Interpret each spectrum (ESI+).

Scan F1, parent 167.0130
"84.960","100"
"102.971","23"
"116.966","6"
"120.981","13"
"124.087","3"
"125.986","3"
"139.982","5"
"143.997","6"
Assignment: Reads as inorganic or metal-containing ion. Eluted at 156 s.

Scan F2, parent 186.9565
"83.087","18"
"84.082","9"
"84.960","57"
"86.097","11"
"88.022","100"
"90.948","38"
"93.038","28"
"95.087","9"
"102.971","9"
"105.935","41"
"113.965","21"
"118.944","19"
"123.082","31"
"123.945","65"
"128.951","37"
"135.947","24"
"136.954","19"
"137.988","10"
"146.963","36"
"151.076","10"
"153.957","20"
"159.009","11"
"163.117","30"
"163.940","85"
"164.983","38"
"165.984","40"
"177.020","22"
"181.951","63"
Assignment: Reads as inorganic or metal-containing ion. Eluted at 153 s.

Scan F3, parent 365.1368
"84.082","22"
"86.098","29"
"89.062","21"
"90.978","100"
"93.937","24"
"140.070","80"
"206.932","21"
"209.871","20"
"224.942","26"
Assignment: Small ions: 86.098 C5H12N+, 84.082 C5H10N+. Often a marker: 86.098 (leucine or isoleucine immonium), 84.082 (lysine or pipecolate immonium); isomers are possible. Eluted at 152 s.

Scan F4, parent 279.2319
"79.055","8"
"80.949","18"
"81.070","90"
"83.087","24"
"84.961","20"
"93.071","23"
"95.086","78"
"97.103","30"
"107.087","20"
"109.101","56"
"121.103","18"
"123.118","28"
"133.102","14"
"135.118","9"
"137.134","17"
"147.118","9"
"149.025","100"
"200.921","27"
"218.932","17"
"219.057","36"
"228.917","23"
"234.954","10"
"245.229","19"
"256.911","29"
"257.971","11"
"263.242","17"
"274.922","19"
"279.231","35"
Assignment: Ion formula C18H31O2+; adduct and structure open. Class: Fatty Acyls. Eluted at 151 s.
Assigned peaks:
- 79.055 C6H7+
- 81.070 C6H9+
- 83.087 C6H11+
- 93.071 C7H9+
- 95.086 C7H11+
- 97.103 C7H13+
- 107.087 C8H11+
- 109.101 C8H13+
- 121.103 C9H13+
- 123.118 C9H15+
- 133.102 C10H13+
- 135.118 C10H15+
- 137.134 C10H17+
- 147.118 C11H15+
- 279.231 C18H31O2+ (precursor)

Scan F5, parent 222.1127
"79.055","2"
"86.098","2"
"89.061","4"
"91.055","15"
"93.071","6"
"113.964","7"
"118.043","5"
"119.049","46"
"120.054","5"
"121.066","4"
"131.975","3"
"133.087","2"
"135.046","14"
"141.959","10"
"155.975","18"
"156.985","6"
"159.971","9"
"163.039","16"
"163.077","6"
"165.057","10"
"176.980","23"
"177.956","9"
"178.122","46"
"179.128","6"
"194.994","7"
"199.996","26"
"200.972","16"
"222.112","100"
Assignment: Tentative composition C12H16NO3+. Eluted at 151 s.

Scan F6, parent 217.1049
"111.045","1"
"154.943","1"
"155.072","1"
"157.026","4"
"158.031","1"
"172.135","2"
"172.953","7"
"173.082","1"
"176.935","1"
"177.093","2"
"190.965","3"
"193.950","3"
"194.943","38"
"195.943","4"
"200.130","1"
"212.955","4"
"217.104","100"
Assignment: Reads as inorganic or metal-containing ion. Eluted at 152 s.

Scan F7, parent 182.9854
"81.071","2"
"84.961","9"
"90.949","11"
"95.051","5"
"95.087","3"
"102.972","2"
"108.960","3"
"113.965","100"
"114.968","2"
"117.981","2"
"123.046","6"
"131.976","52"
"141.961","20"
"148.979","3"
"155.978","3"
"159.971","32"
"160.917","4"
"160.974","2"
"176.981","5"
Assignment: Reads as inorganic or metal-containing ion. Eluted at 151 s.

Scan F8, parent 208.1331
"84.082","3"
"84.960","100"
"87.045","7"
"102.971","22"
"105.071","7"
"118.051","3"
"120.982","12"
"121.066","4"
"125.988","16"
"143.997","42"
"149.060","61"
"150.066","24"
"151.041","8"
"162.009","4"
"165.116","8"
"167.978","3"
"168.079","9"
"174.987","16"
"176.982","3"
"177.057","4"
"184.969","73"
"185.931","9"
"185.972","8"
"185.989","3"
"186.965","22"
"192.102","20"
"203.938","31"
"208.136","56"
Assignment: Losses from the precursor: C3H9N to 149.060. Small ions: 105.071 C8H9+, 87.045 C4H7O2+. Eluted at 153 s.

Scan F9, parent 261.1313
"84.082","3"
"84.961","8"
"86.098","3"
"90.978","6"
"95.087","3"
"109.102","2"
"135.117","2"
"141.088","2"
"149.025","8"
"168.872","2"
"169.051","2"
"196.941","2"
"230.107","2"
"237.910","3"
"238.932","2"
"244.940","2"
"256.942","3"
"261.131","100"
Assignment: Small ions: 109.102 C8H13+, 95.087 C7H11+, 86.098 C5H12N+, 84.082 C5H10N+. Often a marker: 86.098 (leucine or isoleucine immonium), 84.082 (lysine or pipecolate immonium); isomers are possible. Eluted at 148 s.

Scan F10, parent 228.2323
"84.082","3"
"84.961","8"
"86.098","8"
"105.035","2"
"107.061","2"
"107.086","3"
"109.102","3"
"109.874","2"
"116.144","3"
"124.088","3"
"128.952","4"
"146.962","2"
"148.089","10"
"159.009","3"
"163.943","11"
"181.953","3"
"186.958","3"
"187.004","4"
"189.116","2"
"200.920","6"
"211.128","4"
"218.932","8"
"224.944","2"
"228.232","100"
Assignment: Tentative composition C14H30NO+. A better scan would help confirm this. Eluted at 154 s.

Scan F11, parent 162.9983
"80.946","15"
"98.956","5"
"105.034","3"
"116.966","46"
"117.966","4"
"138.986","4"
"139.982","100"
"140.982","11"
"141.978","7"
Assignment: Reads as inorganic or metal-containing ion. Eluted at 155 s.

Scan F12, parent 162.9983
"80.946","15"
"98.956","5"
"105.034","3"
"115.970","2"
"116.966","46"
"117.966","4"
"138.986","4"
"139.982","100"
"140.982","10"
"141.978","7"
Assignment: Reads as inorganic or metal-containing ion. Eluted at 149 s.

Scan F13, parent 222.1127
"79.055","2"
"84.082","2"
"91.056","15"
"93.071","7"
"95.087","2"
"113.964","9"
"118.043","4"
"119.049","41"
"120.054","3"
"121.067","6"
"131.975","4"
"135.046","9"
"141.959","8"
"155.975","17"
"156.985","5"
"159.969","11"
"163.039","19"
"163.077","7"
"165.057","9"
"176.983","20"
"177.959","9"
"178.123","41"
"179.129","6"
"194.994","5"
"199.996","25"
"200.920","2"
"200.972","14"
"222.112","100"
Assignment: Ion C12H16NO3+, likely [M+H]+ of C12H15NO3; structure open. Eluted at 156 s.

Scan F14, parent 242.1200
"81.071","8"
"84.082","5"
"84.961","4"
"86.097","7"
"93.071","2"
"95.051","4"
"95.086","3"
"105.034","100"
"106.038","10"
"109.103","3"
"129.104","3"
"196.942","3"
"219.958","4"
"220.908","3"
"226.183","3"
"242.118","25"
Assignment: Tentative formulas, best first: C12H20NO2S+ (score 0.31, explains 65%). Small ions: 86.097 C5H12N+, 81.071 C6H9+. Eluted at 148 s.

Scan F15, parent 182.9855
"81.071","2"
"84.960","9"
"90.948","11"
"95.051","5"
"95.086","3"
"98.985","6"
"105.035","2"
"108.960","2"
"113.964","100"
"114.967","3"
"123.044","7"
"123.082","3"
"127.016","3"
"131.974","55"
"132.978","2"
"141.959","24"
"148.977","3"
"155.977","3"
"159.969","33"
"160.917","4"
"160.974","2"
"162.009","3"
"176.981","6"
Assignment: Reads as inorganic or metal-containing ion. Eluted at 156 s.

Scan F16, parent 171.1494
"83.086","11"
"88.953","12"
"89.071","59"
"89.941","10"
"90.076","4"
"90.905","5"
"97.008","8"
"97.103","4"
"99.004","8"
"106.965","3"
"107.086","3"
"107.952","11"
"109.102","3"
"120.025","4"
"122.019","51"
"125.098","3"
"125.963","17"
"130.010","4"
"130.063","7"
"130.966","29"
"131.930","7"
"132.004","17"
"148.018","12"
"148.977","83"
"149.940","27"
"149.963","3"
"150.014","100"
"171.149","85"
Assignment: Small ions: 89.071 C3H9N2O+, 83.086 C6H11+. Eluted at 151 s.

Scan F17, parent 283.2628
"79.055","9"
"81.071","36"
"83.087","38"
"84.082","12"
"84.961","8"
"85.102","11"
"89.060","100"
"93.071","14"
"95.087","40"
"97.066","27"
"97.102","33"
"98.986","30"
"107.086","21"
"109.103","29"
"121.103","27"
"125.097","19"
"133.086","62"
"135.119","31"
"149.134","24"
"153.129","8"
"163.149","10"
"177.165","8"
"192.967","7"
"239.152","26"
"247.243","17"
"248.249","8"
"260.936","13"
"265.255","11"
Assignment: Losses from the precursor: 2 H2O to 247.243. Small ions: 153.129 C10H17O+, 109.103 C8H13+, 97.102 C7H13+, 97.066 C6H9O+, 95.087 C7H11+, 89.060 C4H9O2+, 85.102 C6H13+, 83.087 C6H11+, 81.071 C6H9+, 79.055 C6H7+. Often a marker: 89.060 (polyethylene glycol unit); isomers are possible. Eluted at 154 s.

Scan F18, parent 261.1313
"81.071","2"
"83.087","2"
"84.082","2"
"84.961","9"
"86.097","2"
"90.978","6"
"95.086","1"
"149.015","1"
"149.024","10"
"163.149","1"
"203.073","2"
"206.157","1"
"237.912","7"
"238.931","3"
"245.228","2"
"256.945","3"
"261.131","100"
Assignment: Small ions: 163.149 C12H19+, 95.086 C7H11+, 86.097 C5H12N+, 84.082 C5H10N+, 83.087 C6H11+, 81.071 C6H9+. Often a marker: 86.097 (leucine or isoleucine immonium), 84.082 (lysine or pipecolate immonium); isomers are possible. Eluted at 154 s.

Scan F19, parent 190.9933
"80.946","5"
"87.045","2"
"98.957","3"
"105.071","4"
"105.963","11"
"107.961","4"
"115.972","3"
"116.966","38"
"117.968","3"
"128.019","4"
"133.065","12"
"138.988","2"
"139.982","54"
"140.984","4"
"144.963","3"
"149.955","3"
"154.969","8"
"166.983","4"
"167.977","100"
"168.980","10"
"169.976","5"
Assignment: Reads as inorganic or metal-containing ion. Eluted at 152 s.

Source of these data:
Instrument: Q Exactive
Study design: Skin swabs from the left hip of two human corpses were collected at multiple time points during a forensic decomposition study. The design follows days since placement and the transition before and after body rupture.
Run type: blank
Study: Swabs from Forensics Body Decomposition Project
Tags: Corpse, Swab, Decomposition
